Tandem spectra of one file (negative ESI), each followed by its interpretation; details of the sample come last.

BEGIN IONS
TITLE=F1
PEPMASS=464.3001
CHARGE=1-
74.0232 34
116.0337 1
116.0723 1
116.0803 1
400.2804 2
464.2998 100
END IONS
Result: Likely glycocholic acid, CC(CCC(=O)NCC(=O)O)C1CCC2C3C(O)CC4CC(O)CCC4(C)C3CC(O)C12C or a close isomer (C26H43NO6, [M-H]-). Likely class: Steroids and steroid derivatives. Observed at 6.2 min. CE 30.
Possible structures for C26H43NO6 [M-H]- (probability): glycohyocholic acid, CC(CCC(=O)NCC(=O)O)C1CCC2C3C(O)C(O)C4CC(O)CCC4(C)C3CCC12C, p=0.10; CC(CCC(=O)NCC(=O)O)C1CCC2C3CC(O)C4CC(O)CCC4(C)C3CC(O)C12C, p=0.09; glycocholic acid, CC(CCC(=O)NCC(=O)O)C1CCC2C3C(O)CC4CC(O)CCC4(C)C3CC(O)C12C, p=0.07; CC(CCC(=O)NCC(=O)O)C1CCC2C3(O)CCC4CC(O)CCC4(C)C3CC(O)C12C, p=0.05; something else, p=0.69
Annotated peaks: m/z 74.0232 C2H4NO2-; m/z 400.2804 C25H38NO3- (loss of CH2O2 + H2O); m/z 464.2998 C26H42NO6- precursor

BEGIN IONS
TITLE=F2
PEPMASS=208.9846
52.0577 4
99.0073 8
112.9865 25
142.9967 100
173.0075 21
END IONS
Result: [M+Cl]- of C6H6O6, probably Dehydroascorbic acid, O=C1OC(C(O)CO)C(=O)C1=O. Observed at 6.1 min. CE 30.
Possible structures for C6H6O6 [M+Cl]- (probability): Dehydroascorbic acid, O=C1OC(C(O)CO)C(=O)C1=O, p=0.80; something else, p=0.20
Annotated peaks: m/z 99.0073 C4H3O3-; m/z 112.9865 C4HO4- (piece *C1OC(=O)C(=O)C1=O); m/z 142.9967 C5H3O5- (piece *C(O)C1OC(=O)C(=O)C1=O); m/z 173.0075 C6H5O6- (loss of HCl)

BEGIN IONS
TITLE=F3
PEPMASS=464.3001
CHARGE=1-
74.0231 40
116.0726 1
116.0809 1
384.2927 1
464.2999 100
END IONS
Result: Likely glycocholic acid, CC(CCC(=O)NCC(=O)O)C1CCC2C3C(O)CC4CC(O)CCC4(C)C3CC(O)C12C or a close isomer (C26H43NO6, [M-H]-). Likely class: Steroids and steroid derivatives. Observed at 6.0 min. CE 30.
Possible structures for C26H43NO6 [M-H]- (probability): glycohyocholic acid, CC(CCC(=O)NCC(=O)O)C1CCC2C3C(O)C(O)C4CC(O)CCC4(C)C3CCC12C, p=0.10; glycocholic acid, CC(CCC(=O)NCC(=O)O)C1CCC2C3C(O)CC4CC(O)CCC4(C)C3CC(O)C12C, p=0.07; CC(CCC(=O)NCC(=O)O)C1CCC2C3(O)CCC4CC(O)CCC4(C)C3CC(O)C12C, p=0.05; CC(CCC(=O)NCC(=O)O)C1CCC2C3CC(O)C4CC(O)CCC4(C)C3CC(O)C12C, p=0.03; something else, p=0.75
Annotated peaks: m/z 74.0231 C2H4NO2-; m/z 464.2999 C26H42NO6- precursor

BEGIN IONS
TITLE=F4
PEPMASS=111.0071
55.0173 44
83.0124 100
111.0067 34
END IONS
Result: Likely formula C5H4O3 ([M-H]-, ion C5H3O3-). Observed at 5.9 min. CE 30.
Possible structures for C5H4O3 [M-H]- (probability): 3-hydroxy-2H-pyran-2-one, O=c1occcc1O, p=0.21; 3-Hydroxy-4H-pyran-4-one, O=c1ccocc1O, p=0.07; 4-hydroxyfuran-3-carbaldehyde, O=Cc1cocc1O, p=0.06; 5-hydroxyfuran-2-carbaldehyde, O=Cc1ccc(O)o1, p=0.04; 5-oxo-2H-furan-3-carbaldehyde, O=CC1=CC(=O)OC1, p=0.03; something else, p=0.59
Annotated peaks: m/z 55.0173 C3H3O- (loss of C2O2); m/z 83.0124 C4H3O2- (loss of CO); m/z 111.0067 C5H3O3- precursor

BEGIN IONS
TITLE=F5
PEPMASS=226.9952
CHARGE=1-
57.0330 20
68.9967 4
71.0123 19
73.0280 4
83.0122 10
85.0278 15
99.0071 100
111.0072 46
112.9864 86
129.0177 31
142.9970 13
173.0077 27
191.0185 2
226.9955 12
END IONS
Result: Likely formula C6H9ClO7 ([M-H]-, ion C6H8ClO7-). Observed at 6.0 min. CE 30.
Possible structures (probability): O=C1OC(C(O)CO)C2(O)OC12O as [M+Cl]-, p=0.08; 5-[(1S)-1,2-dihydroxyethyl]-4-hydroperoxyoxolane-2,3-dione, O=C1OC(C(O)CO)C(OO)C1=O as [M+Cl]-, p=0.07; 5-[(1S)-1,2-dihydroxyethyl]-3,3-dihydroxyoxolane-2,4-dione, O=C1OC(C(O)CO)C(=O)C1(O)O as [M+Cl]-, p=0.06; O=C(O)C(O)C(O)C(Cl)C(O)C(=O)O as [M-H]- (in silico), p=0.04; something else, p=0.75
Annotated peaks: m/z 57.0330 C3H5O-; m/z 71.0123 C3H3O2-; m/z 73.0280 C3H5O2-; m/z 83.0122 C4H3O2-; m/z 85.0278 C4H5O2-; m/z 99.0071 C4H3O3-; m/z 111.0072 C5H3O3-; m/z 112.9864 C4HO4-; m/z 129.0177 C5H5O4- (loss of CH3ClO3); m/z 142.9970 C5H3O5- (loss of CH5ClO2); m/z 173.0077 C6H5O6- (loss of H3ClO); m/z 226.9955 C6H8ClO7- precursor

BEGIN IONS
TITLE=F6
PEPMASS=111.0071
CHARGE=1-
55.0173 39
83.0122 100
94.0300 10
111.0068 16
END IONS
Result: Likely formula C5H4O3 ([M-H]-, ion C5H3O3-). Observed at 5.9 min. CE 30.
Possible structures for C5H4O3 [M-H]- (probability): 3-hydroxy-2H-pyran-2-one, O=c1occcc1O, p=0.33; 3-Hydroxy-4H-pyran-4-one, O=c1ccocc1O, p=0.04; something else, p=0.63
Annotated peaks: m/z 55.0173 C3H3O- (loss of C2O2); m/z 83.0122 C4H3O2- (loss of CO); m/z 111.0068 C5H3O3- precursor

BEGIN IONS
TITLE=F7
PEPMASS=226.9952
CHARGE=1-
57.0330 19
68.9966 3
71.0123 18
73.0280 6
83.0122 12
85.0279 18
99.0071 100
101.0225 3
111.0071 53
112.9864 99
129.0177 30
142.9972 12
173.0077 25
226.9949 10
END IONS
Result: Likely formula C6H9ClO7 ([M-H]-, ion C6H8ClO7-). Observed at 6.2 min. CE 30.
Possible structures (probability): O=C1OC(C(O)CO)C2(O)OC12O as [M+Cl]-, p=0.08; 5-[(1S)-1,2-dihydroxyethyl]-4-hydroperoxyoxolane-2,3-dione, O=C1OC(C(O)CO)C(OO)C1=O as [M+Cl]-, p=0.07; 5-[(1S)-1,2-dihydroxyethyl]-3,3-dihydroxyoxolane-2,4-dione, O=C1OC(C(O)CO)C(=O)C1(O)O as [M+Cl]-, p=0.06; O=C(O)C(O)C(O)C(Cl)C(O)C(=O)O as [M-H]- (in silico), p=0.04; something else, p=0.75
Annotated peaks: m/z 57.0330 C3H5O-; m/z 71.0123 C3H3O2-; m/z 73.0280 C3H5O2-; m/z 83.0122 C4H3O2-; m/z 85.0279 C4H5O2-; m/z 99.0071 C4H3O3-; m/z 111.0071 C5H3O3-; m/z 112.9864 C4HO4-; m/z 129.0177 C5H5O4- (loss of CH3ClO3); m/z 142.9972 C5H3O5- (loss of CH5ClO2); m/z 173.0077 C6H5O6- (loss of H3ClO); m/z 226.9949 C6H8ClO7- precursor

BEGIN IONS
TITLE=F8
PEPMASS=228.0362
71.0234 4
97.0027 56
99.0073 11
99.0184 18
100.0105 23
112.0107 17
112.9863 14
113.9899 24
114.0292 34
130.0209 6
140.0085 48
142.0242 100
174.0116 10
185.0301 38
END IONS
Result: Tentative composition C6H6N5O5-. The spectrum may be mixed. Observed at 5.9 min. CE 30.
Annotated peaks: m/z 71.0234 C2H3N2O-; m/z 97.0027 C3HN2O2-; m/z 99.0184 C3H3N2O2-; m/z 114.0292 C3H4N3O2-; m/z 140.0085 C4H2N3O3- (loss of C2H4N2O2); m/z 142.0242 C4H4N3O3- (loss of C2H2N2O2); m/z 185.0301 C5H5N4O4- (loss of HNCO)

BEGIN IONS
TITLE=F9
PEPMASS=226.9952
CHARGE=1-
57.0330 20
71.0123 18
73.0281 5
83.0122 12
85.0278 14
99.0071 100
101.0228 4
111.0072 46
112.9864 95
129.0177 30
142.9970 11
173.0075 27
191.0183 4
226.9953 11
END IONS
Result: Likely formula C6H9ClO7 ([M-H]-, ion C6H8ClO7-). Observed at 6.0 min. CE 30.
Possible structures (probability): O=C1OC(C(O)CO)C2(O)OC12O as [M+Cl]-, p=0.08; 5-[(1S)-1,2-dihydroxyethyl]-4-hydroperoxyoxolane-2,3-dione, O=C1OC(C(O)CO)C(OO)C1=O as [M+Cl]-, p=0.07; 5-[(1S)-1,2-dihydroxyethyl]-3,3-dihydroxyoxolane-2,4-dione, O=C1OC(C(O)CO)C(=O)C1(O)O as [M+Cl]-, p=0.06; O=C(O)C(O)C(O)C(Cl)C(O)C(=O)O as [M-H]- (in silico), p=0.04; something else, p=0.75
Annotated peaks: m/z 57.0330 C3H5O-; m/z 71.0123 C3H3O2-; m/z 73.0281 C3H5O2-; m/z 83.0122 C4H3O2-; m/z 85.0278 C4H5O2-; m/z 99.0071 C4H3O3-; m/z 111.0072 C5H3O3-; m/z 112.9864 C4HO4-; m/z 129.0177 C5H5O4- (loss of CH3ClO3); m/z 142.9970 C5H3O5- (loss of CH5ClO2); m/z 173.0075 C6H5O6- (loss of H3ClO); m/z 226.9953 C6H8ClO7- precursor

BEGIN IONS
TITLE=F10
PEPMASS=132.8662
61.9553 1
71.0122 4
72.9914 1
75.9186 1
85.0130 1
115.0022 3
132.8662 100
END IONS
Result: Formula: undetermined. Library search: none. Observed at 5.9 min. CE 30.

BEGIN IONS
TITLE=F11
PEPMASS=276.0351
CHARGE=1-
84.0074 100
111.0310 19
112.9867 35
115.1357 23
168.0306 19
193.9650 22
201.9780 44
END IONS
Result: Small ions: 84.0074 C3H2NO2-. Formula candidates: C10H14NO4S2-, score 0.13. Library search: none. Observed at 6.0 min. CE 30.

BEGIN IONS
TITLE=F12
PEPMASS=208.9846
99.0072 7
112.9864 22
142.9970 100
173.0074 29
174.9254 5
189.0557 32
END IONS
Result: [M+Cl]- of C6H6O6, probably Dehydroascorbic acid, O=C1OC(C(O)CO)C(=O)C1=O. The spectrum may be mixed. Observed at 5.9 min. CE 30.
Possible structures for C6H6O6 [M+Cl]- (probability): Dehydroascorbic acid, O=C1OC(C(O)CO)C(=O)C1=O, p=0.78; something else, p=0.22
Annotated peaks: m/z 99.0072 C4H3O3-; m/z 112.9864 C4HO4- (piece *C1OC(=O)C(=O)C1=O); m/z 142.9970 C5H3O5- (piece *C(O)C1OC(=O)C(=O)C1=O); m/z 173.0074 C6H5O6- (loss of HCl)

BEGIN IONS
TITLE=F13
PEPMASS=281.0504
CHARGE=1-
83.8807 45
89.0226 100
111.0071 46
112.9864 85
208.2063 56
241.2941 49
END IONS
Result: Reads as inorganic or metal-containing ion. A better scan would help confirm this. Observed at 5.9 min. CE 30.

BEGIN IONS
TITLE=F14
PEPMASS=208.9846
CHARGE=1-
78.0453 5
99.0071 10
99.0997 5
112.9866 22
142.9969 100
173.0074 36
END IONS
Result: [M+Cl]- of C6H6O6, probably Dehydroascorbic acid, O=C1OC(C(O)CO)C(=O)C1=O. Observed at 6.1 min. CE 30.
Possible structures for C6H6O6 [M+Cl]- (probability): Dehydroascorbic acid, O=C1OC(C(O)CO)C(=O)C1=O, p=0.80; something else, p=0.20
Annotated peaks: m/z 99.0071 C4H3O3-; m/z 112.9866 C4HO4- (piece *C1OC(=O)C(=O)C1=O); m/z 142.9969 C5H3O5- (piece *C(O)C1OC(=O)C(=O)C1=O); m/z 173.0074 C6H5O6- (loss of HCl)

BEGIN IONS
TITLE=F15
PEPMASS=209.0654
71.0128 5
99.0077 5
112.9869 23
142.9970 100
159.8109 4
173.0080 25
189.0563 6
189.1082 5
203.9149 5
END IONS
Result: Likely formula C6H12O5 ([M+HCOO]-, ion C7H13O7-). Likely class: Organooxygen compounds. Observed at 6.0 min. CE 30.
Annotated peaks: m/z 71.0128 C3H3O2-; m/z 99.0077 C4H3O3-; m/z 112.9869 C4HO4- (loss of C3H12O3); m/z 142.9970 C5H3O5- (loss of C2H10O2)

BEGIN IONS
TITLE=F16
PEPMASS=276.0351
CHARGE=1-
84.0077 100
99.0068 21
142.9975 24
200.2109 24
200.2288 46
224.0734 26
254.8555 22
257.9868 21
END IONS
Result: Small ions: 142.9975 C5H3O5-, 84.0077 C3H2NO2-. Formula: undetermined. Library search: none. Observed at 6.0 min. CE 30.

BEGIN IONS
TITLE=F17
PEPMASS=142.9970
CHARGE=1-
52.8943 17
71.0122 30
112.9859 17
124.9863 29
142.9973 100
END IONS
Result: Tentative composition C5H3O5-. Observed at 6.2 min. CE 30.
Annotated peaks: m/z 71.0122 C3H3O2- (loss of C2O3); m/z 112.9859 C4HO4- (loss of CH2O); m/z 142.9973 C5H3O5- precursor

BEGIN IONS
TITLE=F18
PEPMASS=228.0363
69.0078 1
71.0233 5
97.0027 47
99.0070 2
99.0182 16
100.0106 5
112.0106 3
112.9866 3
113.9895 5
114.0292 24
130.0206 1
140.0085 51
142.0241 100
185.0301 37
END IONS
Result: Tentative composition C6H6N5O5-. Observed at 6.1 min. CE 30.
Annotated peaks: m/z 71.0233 C2H3N2O-; m/z 97.0027 C3HN2O2-; m/z 99.0182 C3H3N2O2-; m/z 114.0292 C3H4N3O2-; m/z 140.0085 C4H2N3O3- (loss of C2H4N2O2); m/z 142.0241 C4H4N3O3- (loss of C2H2N2O2); m/z 185.0301 C5H5N4O4- (loss of HNCO)

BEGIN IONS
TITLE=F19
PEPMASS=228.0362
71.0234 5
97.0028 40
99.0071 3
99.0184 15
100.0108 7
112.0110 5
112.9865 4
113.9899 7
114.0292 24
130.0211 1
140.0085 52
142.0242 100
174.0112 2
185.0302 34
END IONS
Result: Tentative composition C6H6N5O5-. Observed at 6.1 min. CE 30.
Annotated peaks: m/z 71.0234 C2H3N2O-; m/z 97.0028 C3HN2O2-; m/z 99.0184 C3H3N2O2-; m/z 114.0292 C3H4N3O2-; m/z 140.0085 C4H2N3O3- (loss of C2H4N2O2); m/z 142.0242 C4H4N3O3- (loss of C2H2N2O2); m/z 185.0302 C5H5N4O4- (loss of HNCO)

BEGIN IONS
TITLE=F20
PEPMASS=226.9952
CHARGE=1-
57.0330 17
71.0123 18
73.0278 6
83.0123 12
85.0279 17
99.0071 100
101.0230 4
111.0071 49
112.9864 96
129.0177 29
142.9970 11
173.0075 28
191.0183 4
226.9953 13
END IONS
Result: Likely formula C6H9ClO7 ([M-H]-, ion C6H8ClO7-). Observed at 5.9 min. CE 30.
Possible structures (probability): O=C1OC(C(O)CO)C2(O)OC12O as [M+Cl]-, p=0.08; 5-[(1S)-1,2-dihydroxyethyl]-4-hydroperoxyoxolane-2,3-dione, O=C1OC(C(O)CO)C(OO)C1=O as [M+Cl]-, p=0.07; 5-[(1S)-1,2-dihydroxyethyl]-3,3-dihydroxyoxolane-2,4-dione, O=C1OC(C(O)CO)C(=O)C1(O)O as [M+Cl]-, p=0.06; O=C(O)C(O)C(O)C(Cl)C(O)C(=O)O as [M-H]- (in silico), p=0.04; something else, p=0.75
Annotated peaks: m/z 57.0330 C3H5O-; m/z 71.0123 C3H3O2-; m/z 73.0278 C3H5O2-; m/z 83.0123 C4H3O2-; m/z 85.0279 C4H5O2-; m/z 99.0071 C4H3O3-; m/z 111.0071 C5H3O3-; m/z 112.9864 C4HO4-; m/z 129.0177 C5H5O4- (loss of CH3ClO3); m/z 142.9970 C5H3O5- (loss of CH5ClO2); m/z 173.0075 C6H5O6- (loss of H3ClO); m/z 226.9953 C6H8ClO7- precursor

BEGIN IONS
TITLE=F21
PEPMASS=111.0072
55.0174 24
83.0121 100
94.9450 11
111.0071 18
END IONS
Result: Likely formula C5H4O3 ([M-H]-, ion C5H3O3-). Observed at 6.1 min. CE 30.
Possible structures for C5H4O3 [M-H]- (probability): 3-hydroxy-2H-pyran-2-one, O=c1occcc1O, p=0.33; 3-Hydroxy-4H-pyran-4-one, O=c1ccocc1O, p=0.05; something else, p=0.62
Annotated peaks: m/z 55.0174 C3H3O- (loss of C2O2); m/z 83.0121 C4H3O2- (loss of CO); m/z 111.0071 C5H3O3- precursor

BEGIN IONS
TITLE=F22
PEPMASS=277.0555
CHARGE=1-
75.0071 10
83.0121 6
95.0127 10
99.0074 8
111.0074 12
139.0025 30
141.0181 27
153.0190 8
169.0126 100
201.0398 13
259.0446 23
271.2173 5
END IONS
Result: Tentative composition C10H13O9-. Observed at 6.0 min. CE 30.
Annotated peaks: m/z 75.0071 C2H3O3-; m/z 83.0121 C4H3O2-; m/z 95.0127 C5H3O2-; m/z 99.0074 C4H3O3-; m/z 111.0074 C5H3O3-; m/z 141.0181 C6H5O4-; m/z 153.0190 C7H5O4-; m/z 169.0126 C7H5O5-; m/z 201.0398 C8H9O6- (loss of C2H4O3); m/z 259.0446 C10H11O8- (loss of H2O)

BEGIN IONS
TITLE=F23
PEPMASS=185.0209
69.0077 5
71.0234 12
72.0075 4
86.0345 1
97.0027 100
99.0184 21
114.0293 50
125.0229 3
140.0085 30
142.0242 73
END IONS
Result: Small ions: 71.0234 C2H3N2O-, 69.0077 C2HN2O-. Formula: undetermined. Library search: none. The spectrum may be mixed. Observed at 6.1 min. CE 30.

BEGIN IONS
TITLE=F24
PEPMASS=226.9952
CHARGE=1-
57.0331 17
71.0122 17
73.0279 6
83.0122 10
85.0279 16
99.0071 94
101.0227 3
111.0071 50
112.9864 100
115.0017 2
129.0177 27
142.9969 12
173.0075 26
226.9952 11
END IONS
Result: Likely formula C6H9ClO7 ([M-H]-, ion C6H8ClO7-). Observed at 6.1 min. CE 30.
Possible structures (probability): O=C1OC(C(O)CO)C2(O)OC12O as [M+Cl]-, p=0.08; 5-[(1S)-1,2-dihydroxyethyl]-4-hydroperoxyoxolane-2,3-dione, O=C1OC(C(O)CO)C(OO)C1=O as [M+Cl]-, p=0.07; 5-[(1S)-1,2-dihydroxyethyl]-3,3-dihydroxyoxolane-2,4-dione, O=C1OC(C(O)CO)C(=O)C1(O)O as [M+Cl]-, p=0.06; O=C(O)C(O)C(O)C(Cl)C(O)C(=O)O as [M-H]- (in silico), p=0.04; something else, p=0.75
Annotated peaks: m/z 57.0331 C3H5O-; m/z 71.0122 C3H3O2-; m/z 73.0279 C3H5O2-; m/z 83.0122 C4H3O2-; m/z 85.0279 C4H5O2-; m/z 99.0071 C4H3O3-; m/z 111.0071 C5H3O3-; m/z 112.9864 C4HO4-; m/z 129.0177 C5H5O4- (loss of CH3ClO3); m/z 142.9969 C5H3O5- (loss of CH5ClO2); m/z 173.0075 C6H5O6- (loss of H3ClO); m/z 226.9952 C6H8ClO7- precursor

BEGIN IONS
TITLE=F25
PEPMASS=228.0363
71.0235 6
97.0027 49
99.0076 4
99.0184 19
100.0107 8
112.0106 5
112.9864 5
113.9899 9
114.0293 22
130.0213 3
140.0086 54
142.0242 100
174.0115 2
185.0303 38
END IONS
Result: Tentative composition C6H6N5O5-. Observed at 6.2 min. CE 30.
Annotated peaks: m/z 71.0235 C2H3N2O-; m/z 97.0027 C3HN2O2-; m/z 99.0184 C3H3N2O2-; m/z 114.0293 C3H4N3O2-; m/z 140.0086 C4H2N3O3- (loss of C2H4N2O2); m/z 142.0242 C4H4N3O3- (loss of C2H2N2O2); m/z 185.0303 C5H5N4O4- (loss of HNCO)

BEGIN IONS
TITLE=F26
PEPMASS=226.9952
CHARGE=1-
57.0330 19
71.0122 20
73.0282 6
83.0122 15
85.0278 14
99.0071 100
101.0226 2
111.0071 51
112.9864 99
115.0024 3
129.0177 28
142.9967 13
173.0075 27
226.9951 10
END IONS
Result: Likely formula C6H9ClO7 ([M-H]-, ion C6H8ClO7-). Observed at 5.9 min. CE 30.
Possible structures (probability): O=C1OC(C(O)CO)C2(O)OC12O as [M+Cl]-, p=0.08; 5-[(1S)-1,2-dihydroxyethyl]-4-hydroperoxyoxolane-2,3-dione, O=C1OC(C(O)CO)C(OO)C1=O as [M+Cl]-, p=0.07; 5-[(1S)-1,2-dihydroxyethyl]-3,3-dihydroxyoxolane-2,4-dione, O=C1OC(C(O)CO)C(=O)C1(O)O as [M+Cl]-, p=0.06; O=C(O)C(O)C(O)C(Cl)C(O)C(=O)O as [M-H]- (in silico), p=0.04; something else, p=0.75
Annotated peaks: m/z 57.0330 C3H5O-; m/z 71.0122 C3H3O2-; m/z 73.0282 C3H5O2-; m/z 83.0122 C4H3O2-; m/z 85.0278 C4H5O2-; m/z 99.0071 C4H3O3-; m/z 111.0071 C5H3O3-; m/z 112.9864 C4HO4-; m/z 129.0177 C5H5O4- (loss of CH3ClO3); m/z 142.9967 C5H3O5- (loss of CH5ClO2); m/z 173.0075 C6H5O6- (loss of H3ClO); m/z 226.9951 C6H8ClO7- precursor

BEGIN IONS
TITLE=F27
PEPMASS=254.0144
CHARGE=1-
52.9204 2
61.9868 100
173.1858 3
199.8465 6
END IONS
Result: Reads as inorganic or metal-containing ion. Observed at 5.9 min. CE 30.

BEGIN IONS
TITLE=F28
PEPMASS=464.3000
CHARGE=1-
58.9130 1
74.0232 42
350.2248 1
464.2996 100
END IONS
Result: Tentative composition C26H42NO6-. Likely class: Steroids and steroid derivatives. Observed at 6.1 min. CE 30.
Possible structures for C26H43NO6 [M-H]- (probability): CC(CCC(=O)NCC(=O)O)C1CCC2C3CC(O)C4C(O)CCCC4(C)C3CC(O)C12C, p=0.23; CC(CCC(=O)NCC(=O)O)C1CCC2C3C(O)CC4CC(O)CCC4(C)C3CC(C)C12O, p=0.04; CC(CCC(=O)NCC(=O)O)C1CCC2C3CC(O)C4CC(O)CCC4(C)C3CC(O)C12C, p=0.04; glycohyocholic acid, CC(CCC(=O)NCC(=O)O)C1CCC2C3C(O)C(O)C4CC(O)CCC4(C)C3CCC12C, p=0.03; something else, p=0.66
Annotated peaks: m/z 74.0232 C2H4NO2-; m/z 464.2996 C26H42NO6- precursor

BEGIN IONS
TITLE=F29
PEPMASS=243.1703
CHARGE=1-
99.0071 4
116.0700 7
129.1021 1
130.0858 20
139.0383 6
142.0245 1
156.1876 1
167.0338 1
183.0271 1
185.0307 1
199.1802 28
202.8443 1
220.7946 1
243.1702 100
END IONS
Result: Likely formula C12H24N2O3 ([M-H]-, ion C12H23N2O3-). Likely class: Carboxylic acids and derivatives. Observed at 6.2 min. CE 30.
Possible structures for C12H24N2O3 [M-H]- (probability): Leucylleucine, CC(C)CC(N)C(=O)NC(CC(C)C)C(=O)O, p=0.30; H-Leu-Ile-OH, CCC(C)C(NC(=O)C(N)CC(C)C)C(=O)O, p=0.13; H-Ile-Leu-OH, CCC(C)C(N)C(=O)NC(CC(C)C)C(=O)O, p=0.05; Isoleucylisoleucine, CCC(C)C(N)C(=O)NC(C(=O)O)C(C)CC, p=0.04; something else, p=0.48
Annotated peaks: m/z 99.0071 C4H3O3-; m/z 116.0700 C5H10NO2-; m/z 129.1021 C6H13N2O-; m/z 130.0858 C6H12NO2-; m/z 199.1802 C11H23N2O- (loss of CO2); m/z 243.1702 C12H23N2O3- precursor

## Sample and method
Species: Homo sapiens
Mass spectrometer: Thermo Q Exactive Plus Orbitrap
Material: jejunum lumen supernatant
Time: time point 6
Method: HILIC, negative mode
Sample: factor: Time point 6
Data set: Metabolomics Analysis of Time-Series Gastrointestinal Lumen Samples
